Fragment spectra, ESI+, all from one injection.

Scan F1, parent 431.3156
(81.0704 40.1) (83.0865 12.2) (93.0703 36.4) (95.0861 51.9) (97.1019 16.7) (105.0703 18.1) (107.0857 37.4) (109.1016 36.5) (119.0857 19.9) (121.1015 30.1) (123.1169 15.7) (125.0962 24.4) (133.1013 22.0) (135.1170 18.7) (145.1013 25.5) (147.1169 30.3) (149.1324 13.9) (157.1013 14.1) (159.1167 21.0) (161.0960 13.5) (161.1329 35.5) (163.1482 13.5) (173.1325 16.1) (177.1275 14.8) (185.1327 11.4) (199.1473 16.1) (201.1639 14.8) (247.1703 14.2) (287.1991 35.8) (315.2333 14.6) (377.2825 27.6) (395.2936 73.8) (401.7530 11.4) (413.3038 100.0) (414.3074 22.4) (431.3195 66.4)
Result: By mass alone: 173.1325 C13H17+, 163.1482 C12H19+, 161.1329 C12H17+, 161.0960 C11H13O+, 159.1167 C12H15+, 157.1013 C12H13+, 149.1324 C11H17+, 147.1169 C11H15+, 145.1013 C11H13+, 135.1170 C10H15+, 133.1013 C10H13+, 125.0962 C8H13O+, 123.1169 C9H15+, 121.1015 C9H13+, 119.0857 C9H11+, 109.1016 C8H13+, 107.0857 C8H11+, 105.0703 C8H9+, 97.1019 C7H13+, 95.0861 C7H11+, 93.0703 C7H9+, 81.0704 C6H9+. No confident formula. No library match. Retention 5.4 min.

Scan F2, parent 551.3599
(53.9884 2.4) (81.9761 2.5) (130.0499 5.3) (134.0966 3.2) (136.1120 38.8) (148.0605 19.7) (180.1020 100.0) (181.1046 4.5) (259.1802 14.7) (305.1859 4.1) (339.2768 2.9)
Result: By mass alone: 136.1120 C9H14N+, 130.0499 C5H8NO3+. No confident formula. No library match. Retention 5.6 min.

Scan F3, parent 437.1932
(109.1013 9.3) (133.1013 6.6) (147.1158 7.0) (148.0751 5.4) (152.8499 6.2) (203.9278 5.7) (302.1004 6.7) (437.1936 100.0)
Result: Tentative composition C24H30NaO6+. Retention 5.6 min.

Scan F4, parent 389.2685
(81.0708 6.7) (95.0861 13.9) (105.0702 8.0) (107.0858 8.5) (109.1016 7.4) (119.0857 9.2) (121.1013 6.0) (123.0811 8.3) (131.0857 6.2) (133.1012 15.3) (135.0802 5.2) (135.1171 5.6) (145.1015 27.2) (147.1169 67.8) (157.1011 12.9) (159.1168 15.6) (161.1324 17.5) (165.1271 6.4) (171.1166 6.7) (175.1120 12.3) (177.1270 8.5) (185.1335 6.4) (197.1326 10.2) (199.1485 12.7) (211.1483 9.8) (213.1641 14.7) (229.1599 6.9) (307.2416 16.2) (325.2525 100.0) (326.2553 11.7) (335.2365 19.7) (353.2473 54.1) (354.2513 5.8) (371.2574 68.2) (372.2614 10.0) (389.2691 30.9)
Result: Ion C24H37O4+, likely [M+H]+ of C24H36O4; structure open. Likely class: Steroids and steroid derivatives. Retention 5.5 min.
Peaks:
389.2691 C24H37O4+ (precursor)
353.2473 C24H33O2+ (2 H2O lost)
335.2365 C24H31O+ (3 H2O lost)
325.2525 C23H33O+ (CH2O2 + H2O lost)
307.2416 C23H31+ (CH6O4 lost)
229.1599 C16H21O+ (C8H16O3 lost)
213.1641 C16H21+ (C8H16O4 lost)
211.1483 C16H19+ (C8H18O4 lost)
199.1485 C15H19+ (C9H18O4 lost)
197.1326 C15H17+ (C9H20O4 lost)
185.1335 C14H17+
177.1270 C12H17O+
175.1120 C12H15O+
171.1166 C13H15+
165.1271 C11H17O+
161.1324 C12H17+
159.1168 C12H15+
157.1011 C12H13+
147.1169 C11H15+
145.1015 C11H13+
135.1171 C10H15+
135.0802 C9H11O+
133.1012 C10H13+
131.0857 C10H11+
123.0811 C8H11O+
121.1013 C9H13+
119.0857 C9H11+
109.1016 C8H13+
107.0858 C8H11+
105.0702 C8H9+
95.0861 C7H11+
81.0708 C6H9+
Candidates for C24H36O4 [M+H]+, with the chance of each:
3,12-Diketocholanic acid, CC(CCC(=O)O)C1CCC2C3CCC4CC(=O)CCC4(C)C3CC(=O)C12C, p=0.48
7,12-Dioxo-5beta-cholan-24-oic acid, CC(CCC(=O)O)C1CCC2C3C(=O)CC4CCCCC4(C)C3CC(=O)C12C, p=0.04
CC(CCC(=O)O)C1CCC2C3CCC4CCCC(=O)C4(C)C3CC(=O)C12C, p=0.04
3,7-Diketocholanic acid, CC(CCC(=O)O)C1CCC2C3C(=O)CC4CC(=O)CCC4(C)C3CCC12C, p=0.03
none of these, p=0.41

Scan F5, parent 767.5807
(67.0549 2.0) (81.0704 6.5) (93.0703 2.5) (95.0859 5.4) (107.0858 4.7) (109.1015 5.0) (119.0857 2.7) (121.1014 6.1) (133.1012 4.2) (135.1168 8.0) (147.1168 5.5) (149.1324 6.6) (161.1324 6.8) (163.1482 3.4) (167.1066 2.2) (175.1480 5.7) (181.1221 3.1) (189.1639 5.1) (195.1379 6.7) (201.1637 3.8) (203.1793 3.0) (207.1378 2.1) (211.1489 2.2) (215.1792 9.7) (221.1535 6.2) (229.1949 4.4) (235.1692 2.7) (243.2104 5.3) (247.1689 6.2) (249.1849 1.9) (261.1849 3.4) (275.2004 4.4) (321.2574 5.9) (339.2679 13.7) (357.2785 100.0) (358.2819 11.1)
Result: Tentatively CC(CCC(=O)OC1CCC2(C)C(CCC3C2CC(O)C2(C)C(C(C)CCC(=O)O)CCC32)C1)C1CCC2C3CCC4CC(O)CCC4(C)C3CC(O)C12C or a related isomer (C48H78O7, [M+H]+). Likely class: Steroids and steroid derivatives. Retention 5.8 min.
Peaks:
357.2785 C24H37O2+
339.2679 C24H35O+
321.2574 C24H33+
275.2004 C18H27O2+
247.1689 C16H23O2+
243.2104 C18H27+
229.1949 C17H25+
221.1535 C14H21O2+
215.1792 C16H23+
195.1379 C12H19O2+
189.1639 C14H21+
175.1480 C13H19+
161.1324 C12H17+
149.1324 C11H17+
147.1168 C11H15+
135.1168 C10H15+
133.1012 C10H13+
121.1014 C9H13+
109.1015 C8H13+
107.0858 C8H11+
95.0859 C7H11+
81.0704 C6H9+

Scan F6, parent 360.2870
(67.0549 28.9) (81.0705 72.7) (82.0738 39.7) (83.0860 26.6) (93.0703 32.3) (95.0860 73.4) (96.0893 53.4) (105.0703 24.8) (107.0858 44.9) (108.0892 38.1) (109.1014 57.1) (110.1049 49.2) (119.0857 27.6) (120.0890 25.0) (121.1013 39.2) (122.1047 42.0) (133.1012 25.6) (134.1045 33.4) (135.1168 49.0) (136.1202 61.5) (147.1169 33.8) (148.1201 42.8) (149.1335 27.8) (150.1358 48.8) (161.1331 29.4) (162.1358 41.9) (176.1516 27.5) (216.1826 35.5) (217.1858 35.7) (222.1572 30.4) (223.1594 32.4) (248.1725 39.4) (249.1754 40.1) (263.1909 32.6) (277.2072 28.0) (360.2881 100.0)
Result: By mass alone: 147.1169 C11H15+, 135.1168 C10H15+, 133.1012 C10H13+, 121.1013 C9H13+, 119.0857 C9H11+, 109.1014 C8H13+, 107.0858 C8H11+, 105.0703 C8H9+, 95.0860 C7H11+, 93.0703 C7H9+, 83.0860 C6H11+, 81.0705 C6H9+, 67.0549 C5H7+. No confident formula. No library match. Retention 5.8 min.

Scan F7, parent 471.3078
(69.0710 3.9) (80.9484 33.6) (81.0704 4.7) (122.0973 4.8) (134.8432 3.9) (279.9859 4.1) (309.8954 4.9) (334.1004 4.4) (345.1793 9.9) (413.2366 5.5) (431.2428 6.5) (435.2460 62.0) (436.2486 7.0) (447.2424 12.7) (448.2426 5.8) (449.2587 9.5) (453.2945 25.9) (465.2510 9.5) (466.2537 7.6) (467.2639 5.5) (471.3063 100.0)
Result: Tentative composition C27H44NaO5+. Retention 5.4 min.

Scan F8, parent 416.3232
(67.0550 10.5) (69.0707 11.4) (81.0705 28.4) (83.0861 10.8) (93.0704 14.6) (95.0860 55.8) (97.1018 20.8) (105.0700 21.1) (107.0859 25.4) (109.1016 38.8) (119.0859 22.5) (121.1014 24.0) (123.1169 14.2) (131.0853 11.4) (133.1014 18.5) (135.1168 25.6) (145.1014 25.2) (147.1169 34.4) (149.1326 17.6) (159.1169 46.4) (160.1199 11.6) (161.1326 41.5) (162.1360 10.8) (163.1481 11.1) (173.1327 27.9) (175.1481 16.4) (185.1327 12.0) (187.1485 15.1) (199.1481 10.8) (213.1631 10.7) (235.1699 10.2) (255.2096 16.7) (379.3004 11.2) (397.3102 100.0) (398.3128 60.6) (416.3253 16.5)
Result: Ion formula C27H43O3+; adduct and structure open. Likely class: Steroids and steroid derivatives. The selected precursor is its M+1 isotope peak. Retention 5.4 min.

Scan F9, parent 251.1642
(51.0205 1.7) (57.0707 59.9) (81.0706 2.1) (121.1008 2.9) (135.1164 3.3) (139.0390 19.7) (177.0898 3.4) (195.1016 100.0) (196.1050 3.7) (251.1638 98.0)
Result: [M+H]+ of C15H22O3, probably 3,5-Di-Tert-Butyl-4-Hydroxybenzoic Acid, CC(C)(C)c1cc(C(=O)O)cc(C(C)(C)C)c1O. Likely class: Benzene and substituted derivatives. Retention 5.6 min.
Peaks:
251.1638 C15H23O3+ (precursor)
195.1016 C11H15O3+ (*c1cc(C(=O)O)cc(C(C)(C)C)c1O)
139.0390 C7H7O3+ (C8H16 lost)
57.0707 C4H9+ (*C(C)(C)C)
Candidates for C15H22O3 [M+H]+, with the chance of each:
3,5-Di-Tert-Butyl-4-Hydroxybenzoic Acid, CC(C)(C)c1cc(C(=O)O)cc(C(C)(C)C)c1O, p=0.71
none of these, p=0.29

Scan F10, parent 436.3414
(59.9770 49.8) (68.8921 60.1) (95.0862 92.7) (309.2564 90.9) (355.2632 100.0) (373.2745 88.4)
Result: Tentative composition C26H46NO4+. Retention 5.4 min.
Peaks:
373.2745 C24H37O3+ (C2H9NO lost)
355.2632 C24H35O2+ (C2H11NO2 lost)
95.0862 C7H11+

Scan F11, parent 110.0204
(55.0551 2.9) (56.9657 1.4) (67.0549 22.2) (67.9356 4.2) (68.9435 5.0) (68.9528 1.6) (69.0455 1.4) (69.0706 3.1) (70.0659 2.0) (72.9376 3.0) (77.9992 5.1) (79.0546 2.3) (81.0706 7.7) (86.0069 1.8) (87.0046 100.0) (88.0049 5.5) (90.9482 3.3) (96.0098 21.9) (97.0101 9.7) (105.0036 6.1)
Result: Probably not a sample metabolite as such: magnesium adduct ion, MgC2H4N3O+. This scan alone may not settle the call. Retention 5.5 min.

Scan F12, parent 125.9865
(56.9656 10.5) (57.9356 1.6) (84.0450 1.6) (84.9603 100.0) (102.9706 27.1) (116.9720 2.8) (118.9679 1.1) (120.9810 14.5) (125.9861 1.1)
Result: Probably not a sample metabolite as such: calcium adduct ion, CaC3H4NO2+. Retention 5.6 min.

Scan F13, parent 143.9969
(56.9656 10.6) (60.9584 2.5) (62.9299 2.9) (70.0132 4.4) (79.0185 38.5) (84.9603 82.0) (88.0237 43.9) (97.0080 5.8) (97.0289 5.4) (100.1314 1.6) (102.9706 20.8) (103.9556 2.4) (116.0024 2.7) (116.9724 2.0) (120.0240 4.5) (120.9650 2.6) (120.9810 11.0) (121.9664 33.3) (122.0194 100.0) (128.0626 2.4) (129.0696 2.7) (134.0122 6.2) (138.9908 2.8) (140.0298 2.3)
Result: By mass alone: 97.0289 C5H5O2+, 79.0185 C5H3O+. No confident formula. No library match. Retention 5.6 min.

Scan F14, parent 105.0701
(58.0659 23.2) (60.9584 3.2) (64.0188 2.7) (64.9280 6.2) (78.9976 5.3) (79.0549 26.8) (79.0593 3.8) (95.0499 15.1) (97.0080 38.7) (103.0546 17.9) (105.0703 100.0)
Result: Ion formula C8H9+; adduct and structure open. This scan alone may not settle the call. Retention 5.6 min.

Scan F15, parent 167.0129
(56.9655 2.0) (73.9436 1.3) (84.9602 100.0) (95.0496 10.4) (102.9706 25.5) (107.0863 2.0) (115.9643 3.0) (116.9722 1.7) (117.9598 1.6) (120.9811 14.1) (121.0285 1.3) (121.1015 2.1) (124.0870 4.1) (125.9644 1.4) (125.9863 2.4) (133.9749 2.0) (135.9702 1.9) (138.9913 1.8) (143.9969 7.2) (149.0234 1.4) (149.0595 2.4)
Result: Reads as inorganic or metal-containing ion. Retention 5.7 min.

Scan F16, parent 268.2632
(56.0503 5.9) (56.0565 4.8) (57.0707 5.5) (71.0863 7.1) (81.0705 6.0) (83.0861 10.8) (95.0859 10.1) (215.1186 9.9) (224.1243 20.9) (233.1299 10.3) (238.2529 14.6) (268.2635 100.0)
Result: Ion formula C17H34NO+; adduct and structure open. This scan alone may not settle the call. Retention 5.6 min.
Peaks:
268.2635 C17H34NO+ (precursor)
238.2529 C16H32N+ (CH2O lost)
95.0859 C7H11+ (C10H23NO lost)
83.0861 C6H11+ (C11H23NO lost)
81.0705 C6H9+ (C11H25NO lost)
71.0863 C5H11+ (C12H23NO lost)
57.0707 C4H9+
56.0503 C3H6N+

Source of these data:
Organism or sample type: Rattus norvegicus
Acquired on: Q Exactive
Preparation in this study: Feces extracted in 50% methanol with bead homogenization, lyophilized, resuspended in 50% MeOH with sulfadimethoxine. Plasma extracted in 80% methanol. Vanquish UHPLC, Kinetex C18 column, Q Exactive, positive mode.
Sample metadata: time: time point 4; latitude and longitude as deposited: 42.06 N, 87.67 W; method: C18 reverse phase, positive mode, Q Exactive; strain: Sprague Dawley; extract: methanol-water methanol-water (1:1); sleep: sleep deprivation; treatment: prebiotic diet (GOS and polydextrose); material: feces
Title: ONR Primary - Stool and Plasma
Tags: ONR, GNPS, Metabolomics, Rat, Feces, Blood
